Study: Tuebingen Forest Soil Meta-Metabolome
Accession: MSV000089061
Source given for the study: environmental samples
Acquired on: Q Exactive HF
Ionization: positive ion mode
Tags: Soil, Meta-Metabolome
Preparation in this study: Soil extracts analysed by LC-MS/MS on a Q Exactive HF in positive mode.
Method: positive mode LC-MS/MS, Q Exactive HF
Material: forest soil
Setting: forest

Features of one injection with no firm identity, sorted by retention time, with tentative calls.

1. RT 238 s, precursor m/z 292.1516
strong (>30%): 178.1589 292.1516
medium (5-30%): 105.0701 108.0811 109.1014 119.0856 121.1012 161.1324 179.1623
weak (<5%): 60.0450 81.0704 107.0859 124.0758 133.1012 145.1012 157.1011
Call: Ion formula probably C14H23NNaO4+. This ion alone may not settle the call.
Fragment ions: m/z 292.1516 C14H23NNaO4+ (precursor) | m/z 178.1589 C12H20N+ (C2H3NaO4 lost) | m/z 124.0758 C7H10NO+ (C7H13NaO3 lost) | m/z 119.0856 C9H11+ (C5H12NNaO4 lost) | m/z 109.1014 C8H13+ (C6H10NNaO4 lost) | m/z 108.0811 C7H10N+ (C7H13NaO4 lost) | m/z 107.0859 C8H11+ (C6H12NNaO4 lost) | m/z 105.0701 C8H9+ (C6H14NNaO4 lost) | m/z 81.0704 C6H9+ | m/z 60.0450 C2H6NO+

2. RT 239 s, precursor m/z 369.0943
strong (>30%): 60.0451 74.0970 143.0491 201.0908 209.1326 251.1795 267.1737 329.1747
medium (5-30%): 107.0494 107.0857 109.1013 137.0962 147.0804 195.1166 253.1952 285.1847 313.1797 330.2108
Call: By mass alone: 147.0804 C10H11O+, 137.0962 C9H13O+, 109.1013 C8H13+, 107.0857 C8H11+, 107.0494 C7H7O+. Formula: undetermined. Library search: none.

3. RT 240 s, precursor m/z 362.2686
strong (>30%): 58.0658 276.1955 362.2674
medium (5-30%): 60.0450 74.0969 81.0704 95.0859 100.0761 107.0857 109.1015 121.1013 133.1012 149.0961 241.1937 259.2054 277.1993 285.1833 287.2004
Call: Ion formula probably C22H36NO3+.
Fragment ions: m/z 362.2674 C22H36NO3+ (precursor) | m/z 287.2004 C19H27O2+ (C3H9NO lost) | m/z 276.1955 C17H26NO2+ (C5H10O lost) | m/z 259.2054 C18H27O+ (C4H9NO2 lost) | m/z 149.0961 C10H13O+ | m/z 109.1015 C8H13+ | m/z 107.0857 C8H11+ | m/z 100.0761 C5H10NO+ | m/z 95.0859 C7H11+ | m/z 81.0704 C6H9+ | m/z 74.0969 C4H12N+ | m/z 60.0450 C2H6NO+ | m/z 58.0658 C3H8N+

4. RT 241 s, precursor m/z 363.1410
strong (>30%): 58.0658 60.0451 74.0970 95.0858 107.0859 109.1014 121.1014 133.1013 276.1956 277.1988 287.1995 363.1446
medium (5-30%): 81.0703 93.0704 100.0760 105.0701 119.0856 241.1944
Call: By mass alone: 119.0856 C9H11+, 109.1014 C8H13+, 107.0859 C8H11+, 105.0701 C8H9+, 100.0760 C5H10NO+, 95.0858 C7H11+, 93.0704 C7H9+, 81.0703 C6H9+. Formula: undetermined. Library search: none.

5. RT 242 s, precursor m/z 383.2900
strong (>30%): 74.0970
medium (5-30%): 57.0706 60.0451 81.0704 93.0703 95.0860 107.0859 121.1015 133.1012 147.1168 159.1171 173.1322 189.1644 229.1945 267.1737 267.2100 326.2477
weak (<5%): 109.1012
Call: Ion formula probably C21H39N2O4+. This ion alone may not settle the call.
Fragment ions: m/z 267.2100 C20H27+ (CH12N2O4 lost) | m/z 189.1644 C14H21+ (C7H18N2O4 lost) | m/z 109.1012 C8H13+ | m/z 107.0859 C8H11+ | m/z 95.0860 C7H11+ | m/z 93.0703 C7H9+ | m/z 81.0704 C6H9+ | m/z 74.0970 C4H12N+ | m/z 60.0451 C2H6NO+ | m/z 57.0706 C4H9+

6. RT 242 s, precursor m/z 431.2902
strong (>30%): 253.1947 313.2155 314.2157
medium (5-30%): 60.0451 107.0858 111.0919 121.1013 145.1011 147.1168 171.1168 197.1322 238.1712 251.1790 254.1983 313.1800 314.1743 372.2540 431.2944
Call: By mass alone: 111.0919 C6H11N2+, 107.0858 C8H11+. Formula: undetermined. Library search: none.

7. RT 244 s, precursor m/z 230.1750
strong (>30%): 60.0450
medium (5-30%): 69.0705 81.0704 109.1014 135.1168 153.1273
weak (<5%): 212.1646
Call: Ion C12H24NO3+, likely [M+H]+ of C12H23NO3; structure open.
Fragment ions: m/z 212.1646 C12H22NO2+ (H2O lost) | m/z 153.1273 C10H17O+ (C2H7NO2 lost) | m/z 109.1014 C8H13+ (C4H11NO3 lost) | m/z 81.0704 C6H9+ (C6H15NO3 lost) | m/z 69.0705 C5H9+ (C7H15NO3 lost) | m/z 60.0450 C2H6NO+ (C10H18O2 lost)

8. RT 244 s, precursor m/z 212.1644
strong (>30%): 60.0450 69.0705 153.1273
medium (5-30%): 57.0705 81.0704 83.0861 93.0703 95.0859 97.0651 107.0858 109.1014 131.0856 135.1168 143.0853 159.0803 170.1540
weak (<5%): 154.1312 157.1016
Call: Ion C12H22NO2+, likely [M+H]+ of C12H21NO2; structure open.
Fragment ions: m/z 170.1540 C10H20NO+ (C2H2O lost) | m/z 153.1273 C10H17O+ (C2H5NO lost) | m/z 109.1014 C8H13+ (C4H9NO2 lost) | m/z 107.0858 C8H11+ (C4H11NO2 lost) | m/z 97.0651 C6H9O+ (C6H13NO lost) | m/z 95.0859 C7H11+ (C5H11NO2 lost) | m/z 93.0703 C7H9+ (C5H13NO2 lost) | m/z 83.0861 C6H11+ (C6H11NO2 lost) | m/z 81.0704 C6H9+ (C6H13NO2 lost) | m/z 69.0705 C5H9+ (C7H13NO2 lost) | m/z 60.0450 C2H6NO+ (C10H16O lost) | m/z 57.0705 C4H9+ (C8H13NO2 lost)

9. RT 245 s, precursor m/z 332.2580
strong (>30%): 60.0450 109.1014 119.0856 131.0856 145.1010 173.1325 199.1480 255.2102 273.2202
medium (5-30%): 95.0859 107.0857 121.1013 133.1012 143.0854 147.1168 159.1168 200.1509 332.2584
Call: Ion C21H34NO2+, likely [M+H]+ of C21H33NO2; structure open.
Ranked candidates for C21H33NO2 [M+H]+: C=C1CC23CCC4C(C)(NC(C)=O)CCCC4(C)C2CCC1(O)C3 (0.18) | not listed (0.82)
Fragment ions: m/z 332.2584 C21H34NO2+ (precursor) | m/z 255.2102 C19H27+ (C2H7NO2 lost) | m/z 199.1480 C15H19+ (C6H15NO2 lost) | m/z 143.0854 C11H11+ (C10H23NO2 lost) | m/z 119.0856 C9H11+ | m/z 109.1014 C8H13+ | m/z 107.0857 C8H11+ | m/z 95.0859 C7H11+ | m/z 60.0450 C2H6NO+

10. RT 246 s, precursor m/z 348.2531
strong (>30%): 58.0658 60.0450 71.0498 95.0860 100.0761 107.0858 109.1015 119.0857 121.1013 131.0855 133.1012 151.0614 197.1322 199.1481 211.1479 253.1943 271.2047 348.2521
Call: The ion is C21H34NO3+.
Fragment ions: m/z 348.2521 C21H34NO3+ (precursor) | m/z 199.1481 C15H19+ (C6H15NO3 lost) | m/z 119.0857 C9H11+ | m/z 109.1015 C8H13+ | m/z 107.0858 C8H11+ | m/z 100.0761 C5H10NO+ | m/z 95.0860 C7H11+ | m/z 71.0498 C4H7O+ | m/z 60.0450 C2H6NO+ | m/z 58.0658 C3H8N+

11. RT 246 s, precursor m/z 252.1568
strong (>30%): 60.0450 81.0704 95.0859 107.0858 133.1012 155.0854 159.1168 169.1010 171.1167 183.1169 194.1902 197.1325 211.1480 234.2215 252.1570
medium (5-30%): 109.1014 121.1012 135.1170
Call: Ion formula probably C12H23NNaO3+. This ion alone may not settle the call.

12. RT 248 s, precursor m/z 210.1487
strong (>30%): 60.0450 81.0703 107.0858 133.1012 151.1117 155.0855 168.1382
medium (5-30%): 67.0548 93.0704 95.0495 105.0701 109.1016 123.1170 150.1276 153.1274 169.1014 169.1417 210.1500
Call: Ion C12H20NO2+, likely [M+H]+ of C12H19NO2; structure open.
Fragment ions: m/z 210.1500 C12H20NO2+ (precursor) | m/z 168.1382 C10H18NO+ (C2H2O lost) | m/z 153.1274 C10H17O+ (C2H3NO lost) | m/z 151.1117 C10H15O+ (C2H5NO lost) | m/z 150.1276 C10H16N+ (C2H4O2 lost) | m/z 109.1016 C8H13+ (C4H7NO2 lost) | m/z 107.0858 C8H11+ (C4H9NO2 lost) | m/z 105.0701 C8H9+ (C4H11NO2 lost) | m/z 95.0495 C6H7O+ (C6H13NO lost) | m/z 93.0704 C7H9+ (C5H11NO2 lost) | m/z 81.0703 C6H9+ (C6H11NO2 lost) | m/z 67.0548 C5H7+ (C7H13NO2 lost) | m/z 60.0450 C2H6NO+ (C10H14O lost)

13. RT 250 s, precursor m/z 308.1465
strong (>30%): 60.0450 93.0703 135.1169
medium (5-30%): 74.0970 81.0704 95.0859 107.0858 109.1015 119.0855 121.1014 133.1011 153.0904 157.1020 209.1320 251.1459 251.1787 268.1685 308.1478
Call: By mass alone: 119.0855 C9H11+, 109.1015 C8H13+, 107.0858 C8H11+, 95.0859 C7H11+, 93.0703 C7H9+, 81.0704 C6H9+, 74.0970 C4H12N+. Formula: undetermined. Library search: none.

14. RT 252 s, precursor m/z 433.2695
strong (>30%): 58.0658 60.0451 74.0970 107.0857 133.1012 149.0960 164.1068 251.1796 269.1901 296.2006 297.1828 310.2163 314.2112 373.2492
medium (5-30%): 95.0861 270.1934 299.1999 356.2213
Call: Ion formula probably C24H37N2O5+.
Fragment ions: m/z 373.2492 C22H33N2O3+ (C2H4O2 lost) | m/z 356.2213 C22H30NO3+ (C2H7NO2 lost) | m/z 314.2112 C20H28NO2+ (C4H9NO3 lost) | m/z 310.2163 C21H28NO+ (C3H9NO4 lost) | m/z 299.1999 C20H27O2+ (C4H10N2O3 lost) | m/z 296.2006 C20H26NO+ (C4H11NO4 lost) | m/z 269.1901 C19H25O+ (C5H12N2O4 lost) | m/z 251.1796 C19H23+ (C5H14N2O5 lost) | m/z 164.1068 C10H14NO+ | m/z 149.0960 C10H13O+ | m/z 107.0857 C8H11+ | m/z 95.0861 C7H11+ | m/z 74.0970 C4H12N+ | m/z 60.0451 C2H6NO+ | m/z 58.0658 C3H8N+

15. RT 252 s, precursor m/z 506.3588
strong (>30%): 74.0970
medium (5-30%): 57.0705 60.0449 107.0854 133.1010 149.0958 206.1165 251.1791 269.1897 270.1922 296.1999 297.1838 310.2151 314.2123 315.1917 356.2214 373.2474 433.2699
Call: By mass alone: 149.0958 C10H13O+, 107.0854 C8H11+, 74.0970 C4H12N+, 60.0449 C2H6NO+. Formula: undetermined. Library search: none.

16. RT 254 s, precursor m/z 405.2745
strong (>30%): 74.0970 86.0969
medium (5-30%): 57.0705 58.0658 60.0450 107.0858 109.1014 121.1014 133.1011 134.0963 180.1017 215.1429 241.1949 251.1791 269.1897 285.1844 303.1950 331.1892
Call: Ion C23H37N2O4+, likely [M+H]+ of C23H36N2O4; structure open.
Fragment ions: m/z 303.1950 C19H27O3+ (C4H10N2O lost) | m/z 285.1844 C19H25O2+ (C4H12N2O2 lost) | m/z 269.1897 C19H25O+ (C4H12N2O3 lost) | m/z 241.1949 C18H25+ (C5H12N2O4 lost) | m/z 215.1429 C15H19O+ (C8H18N2O3 lost) | m/z 180.1017 C10H14NO2+ | m/z 134.0963 C9H12N+ | m/z 109.1014 C8H13+ | m/z 107.0858 C8H11+ | m/z 86.0969 C5H12N+ | m/z 74.0970 C4H12N+ | m/z 60.0450 C2H6NO+ | m/z 58.0658 C3H8N+ | m/z 57.0705 C4H9+

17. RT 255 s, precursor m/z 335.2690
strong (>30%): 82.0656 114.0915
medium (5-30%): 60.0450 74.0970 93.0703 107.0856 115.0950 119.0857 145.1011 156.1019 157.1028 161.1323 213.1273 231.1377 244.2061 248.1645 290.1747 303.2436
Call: Ion formula probably C20H35N2O2+.
Fragment ions: m/z 303.2436 C19H31N2O+ (CH4O lost) | m/z 248.1645 C15H22NO2+ (C5H13N lost) | m/z 244.2061 C17H26N+ (C3H9NO2 lost) | m/z 156.1019 C8H14NO2+ (C12H21N lost) | m/z 119.0857 C9H11+ | m/z 114.0915 C6H12NO+ | m/z 107.0856 C8H11+ | m/z 93.0703 C7H9+ | m/z 82.0656 C5H8N+ | m/z 74.0970 C4H12N+ | m/z 60.0450 C2H6NO+

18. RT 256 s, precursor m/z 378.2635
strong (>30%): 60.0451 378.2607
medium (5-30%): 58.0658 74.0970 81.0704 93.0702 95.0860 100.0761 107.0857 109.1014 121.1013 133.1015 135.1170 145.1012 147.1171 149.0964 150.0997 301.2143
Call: By mass alone: 149.0964 C10H13O+, 109.1014 C8H13+, 107.0857 C8H11+, 100.0761 C5H10NO+, 95.0860 C7H11+, 93.0702 C7H9+, 81.0704 C6H9+. Formula: undetermined. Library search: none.

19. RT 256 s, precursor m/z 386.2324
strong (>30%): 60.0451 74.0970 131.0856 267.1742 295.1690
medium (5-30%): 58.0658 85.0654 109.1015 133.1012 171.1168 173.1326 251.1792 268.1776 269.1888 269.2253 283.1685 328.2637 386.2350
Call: Ion formula probably C23H32NO4+.
Fragment ions: m/z 386.2350 C23H32NO4+ (precursor) | m/z 295.1690 C20H23O2+ (C3H9NO2 lost) | m/z 267.1742 C19H23O+ (C4H9NO3 lost) | m/z 251.1792 C19H23+ (C4H9NO4 lost) | m/z 109.1015 C8H13+ | m/z 85.0654 C5H9O+ | m/z 74.0970 C4H12N+ | m/z 60.0451 C2H6NO+ | m/z 58.0658 C3H8N+

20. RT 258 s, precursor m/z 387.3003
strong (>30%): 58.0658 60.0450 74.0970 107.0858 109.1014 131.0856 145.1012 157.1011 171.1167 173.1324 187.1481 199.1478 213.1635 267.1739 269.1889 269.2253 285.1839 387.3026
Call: By mass alone: 109.1014 C8H13+, 107.0858 C8H11+, 74.0970 C4H12N+. Formula: undetermined. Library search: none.

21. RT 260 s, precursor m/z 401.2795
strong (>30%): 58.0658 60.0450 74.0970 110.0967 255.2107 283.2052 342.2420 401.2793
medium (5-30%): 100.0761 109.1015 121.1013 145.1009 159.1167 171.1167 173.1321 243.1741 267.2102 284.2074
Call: Ion formula probably C24H37N2O3+. This ion alone may not settle the call.
Fragment ions: m/z 401.2793 C24H37N2O3+ (precursor) | m/z 283.2052 C20H27O+ (C4H10N2O2 lost) | m/z 267.2102 C20H27+ (C4H10N2O3 lost) | m/z 255.2107 C19H27+ (C5H10N2O3 lost) | m/z 243.1741 C17H23O+ (C7H14N2O2 lost) | m/z 110.0967 C7H12N+ | m/z 109.1015 C8H13+ | m/z 100.0761 C5H10NO+ | m/z 74.0970 C4H12N+ | m/z 60.0450 C2H6NO+ | m/z 58.0658 C3H8N+

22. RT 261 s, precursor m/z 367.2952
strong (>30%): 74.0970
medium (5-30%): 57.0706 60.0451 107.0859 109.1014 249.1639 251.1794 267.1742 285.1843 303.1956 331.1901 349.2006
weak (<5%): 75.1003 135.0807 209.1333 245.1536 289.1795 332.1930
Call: Ion formula probably C21H39N2O3+.
Fragment ions: m/z 135.0807 C9H11O+ | m/z 109.1014 C8H13+ | m/z 107.0859 C8H11+ | m/z 74.0970 C4H12N+ | m/z 60.0451 C2H6NO+ | m/z 57.0706 C4H9+

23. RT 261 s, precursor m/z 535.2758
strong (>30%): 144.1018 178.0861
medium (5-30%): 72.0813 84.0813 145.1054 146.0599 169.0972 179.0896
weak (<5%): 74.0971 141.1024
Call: By mass alone: 169.0972 C8H13N2O2+, 146.0599 C9H8NO+, 144.1018 C7H14NO2+, 84.0813 C5H10N+. Possible markers: 84.0813 (lysine or pipecolate immonium). Tentative formulas, best first: C26H39N4O8+ (score 0.11, explains 65%). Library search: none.

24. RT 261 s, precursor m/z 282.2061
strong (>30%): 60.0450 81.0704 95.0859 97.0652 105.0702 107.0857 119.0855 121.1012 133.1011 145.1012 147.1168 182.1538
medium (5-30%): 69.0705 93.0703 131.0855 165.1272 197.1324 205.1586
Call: Ion formula probably C16H28NO3+.
Fragment ions: m/z 205.1586 C14H21O+ (C2H7NO2 lost) | m/z 197.1324 C15H17+ (CH11NO3 lost) | m/z 182.1538 C11H20NO+ (C5H8O2 lost) | m/z 165.1272 C11H17O+ (C5H11NO2 lost) | m/z 119.0855 C9H11+ (C7H17NO3 lost) | m/z 107.0857 C8H11+ (C8H17NO3 lost) | m/z 105.0702 C8H9+ (C8H19NO3 lost) | m/z 97.0652 C6H9O+ (C10H19NO2 lost) | m/z 95.0859 C7H11+ (C9H17NO3 lost) | m/z 93.0703 C7H9+ (C9H19NO3 lost) | m/z 81.0704 C6H9+ | m/z 69.0705 C5H9+ | m/z 60.0450 C2H6NO+

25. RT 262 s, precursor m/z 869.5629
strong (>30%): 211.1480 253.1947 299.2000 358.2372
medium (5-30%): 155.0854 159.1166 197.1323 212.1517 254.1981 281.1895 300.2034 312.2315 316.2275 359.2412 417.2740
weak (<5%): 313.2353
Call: By mass alone: 155.0854 C12H11+. Formula: undetermined. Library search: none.
